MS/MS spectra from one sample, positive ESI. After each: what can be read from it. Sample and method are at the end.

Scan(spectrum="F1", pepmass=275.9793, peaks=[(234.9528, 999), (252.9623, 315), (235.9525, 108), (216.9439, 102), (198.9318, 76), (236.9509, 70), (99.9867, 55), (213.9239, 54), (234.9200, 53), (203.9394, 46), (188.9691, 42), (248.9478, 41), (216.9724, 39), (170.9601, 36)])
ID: Likely inorganic or metal-containing ion. (p = 0.80). Eluted at 3.1 min.

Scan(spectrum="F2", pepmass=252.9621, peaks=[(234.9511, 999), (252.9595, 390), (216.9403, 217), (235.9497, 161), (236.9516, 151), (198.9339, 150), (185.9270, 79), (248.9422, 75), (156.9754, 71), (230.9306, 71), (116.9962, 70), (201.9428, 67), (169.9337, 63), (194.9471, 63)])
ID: Likely inorganic or metal-containing ion. (p = 0.80). Eluted at 3.2 min.

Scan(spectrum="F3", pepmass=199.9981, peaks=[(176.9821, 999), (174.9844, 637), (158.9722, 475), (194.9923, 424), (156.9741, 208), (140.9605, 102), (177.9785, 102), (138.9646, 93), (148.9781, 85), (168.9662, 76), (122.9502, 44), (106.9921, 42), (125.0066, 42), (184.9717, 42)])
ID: Likely inorganic or metal-containing ion. (p = 0.80). Eluted at 3.3 min.

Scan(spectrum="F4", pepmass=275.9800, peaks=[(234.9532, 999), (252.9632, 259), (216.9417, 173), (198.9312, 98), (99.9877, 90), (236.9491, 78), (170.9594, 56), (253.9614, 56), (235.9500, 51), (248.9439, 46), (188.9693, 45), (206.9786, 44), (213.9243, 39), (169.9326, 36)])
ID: Likely inorganic or metal-containing ion. (p = 0.80). Eluted at 3.6 min.

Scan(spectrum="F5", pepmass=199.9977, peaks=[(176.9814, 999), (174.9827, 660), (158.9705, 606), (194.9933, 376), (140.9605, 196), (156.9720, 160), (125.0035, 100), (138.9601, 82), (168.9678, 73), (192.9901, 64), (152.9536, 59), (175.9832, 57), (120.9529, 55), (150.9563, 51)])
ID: Likely inorganic or metal-containing ion. (p = 0.80). Eluted at 3.8 min.

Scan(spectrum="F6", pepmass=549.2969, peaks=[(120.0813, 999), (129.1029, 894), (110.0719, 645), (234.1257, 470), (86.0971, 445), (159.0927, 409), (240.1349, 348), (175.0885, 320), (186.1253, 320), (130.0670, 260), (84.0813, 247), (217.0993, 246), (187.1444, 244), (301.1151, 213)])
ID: No confident formula. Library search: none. Eluted at 3.8 min.

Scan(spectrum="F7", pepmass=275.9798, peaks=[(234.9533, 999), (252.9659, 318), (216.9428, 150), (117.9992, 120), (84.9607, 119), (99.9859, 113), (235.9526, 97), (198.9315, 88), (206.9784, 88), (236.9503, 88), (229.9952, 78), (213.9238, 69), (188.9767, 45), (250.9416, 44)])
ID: Likely inorganic or metal-containing ion. (p = 0.80). Eluted at 4.2 min.

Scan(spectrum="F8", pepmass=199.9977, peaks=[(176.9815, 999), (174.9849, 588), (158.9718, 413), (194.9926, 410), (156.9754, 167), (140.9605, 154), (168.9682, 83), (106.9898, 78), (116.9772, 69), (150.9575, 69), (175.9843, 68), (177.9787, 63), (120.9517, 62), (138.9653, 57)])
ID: Likely inorganic or metal-containing ion. (p = 0.80). Eluted at 4.3 min.

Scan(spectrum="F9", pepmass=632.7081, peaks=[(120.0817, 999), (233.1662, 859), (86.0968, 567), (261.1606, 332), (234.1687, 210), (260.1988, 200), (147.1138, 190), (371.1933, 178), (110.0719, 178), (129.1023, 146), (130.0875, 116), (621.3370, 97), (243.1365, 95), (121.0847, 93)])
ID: No confident formula. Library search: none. Eluted at 4.5 min.

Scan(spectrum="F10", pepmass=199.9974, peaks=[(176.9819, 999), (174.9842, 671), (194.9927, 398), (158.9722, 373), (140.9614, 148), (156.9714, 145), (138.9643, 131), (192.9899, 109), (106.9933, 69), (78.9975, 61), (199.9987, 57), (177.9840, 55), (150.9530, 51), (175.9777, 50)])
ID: Likely inorganic or metal-containing ion. (p = 0.80). Eluted at 4.8 min.

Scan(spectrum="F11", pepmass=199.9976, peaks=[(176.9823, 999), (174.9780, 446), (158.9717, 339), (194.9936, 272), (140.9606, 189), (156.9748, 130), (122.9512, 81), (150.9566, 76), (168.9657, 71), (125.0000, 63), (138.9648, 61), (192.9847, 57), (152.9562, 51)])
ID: Likely inorganic or metal-containing ion. (p = 0.80). Eluted at 5.4 min.

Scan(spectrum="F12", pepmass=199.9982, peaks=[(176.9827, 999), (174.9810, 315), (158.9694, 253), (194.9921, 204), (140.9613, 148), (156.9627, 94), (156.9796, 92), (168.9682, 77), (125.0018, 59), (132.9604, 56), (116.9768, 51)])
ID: Likely inorganic or metal-containing ion. (p = 0.80). Eluted at 5.9 min.

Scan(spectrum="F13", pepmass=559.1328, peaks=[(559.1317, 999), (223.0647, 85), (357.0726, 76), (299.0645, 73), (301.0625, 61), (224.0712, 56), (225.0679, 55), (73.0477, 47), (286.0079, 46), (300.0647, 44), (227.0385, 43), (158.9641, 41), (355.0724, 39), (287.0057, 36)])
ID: Likely siloxane background ion. This scan alone may not settle the call. (p = 0.93). Eluted at 8.7 min.

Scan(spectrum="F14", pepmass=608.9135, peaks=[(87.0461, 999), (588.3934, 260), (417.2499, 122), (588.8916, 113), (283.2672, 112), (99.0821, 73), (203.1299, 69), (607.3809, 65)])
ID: Likely siloxane background ion. This scan alone may not settle the call. (p = 0.92). Eluted at 9.1 min.

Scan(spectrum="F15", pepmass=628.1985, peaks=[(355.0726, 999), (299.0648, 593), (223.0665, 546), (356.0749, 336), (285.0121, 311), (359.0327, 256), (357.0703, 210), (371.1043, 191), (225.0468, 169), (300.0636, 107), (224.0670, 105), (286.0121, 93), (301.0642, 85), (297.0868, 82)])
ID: Likely siloxane background ion. (p = 0.95). Eluted at 9.2 min.

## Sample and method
Mass spectrometer: maXis
Method: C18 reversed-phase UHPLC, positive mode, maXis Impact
Run type: blank
Title: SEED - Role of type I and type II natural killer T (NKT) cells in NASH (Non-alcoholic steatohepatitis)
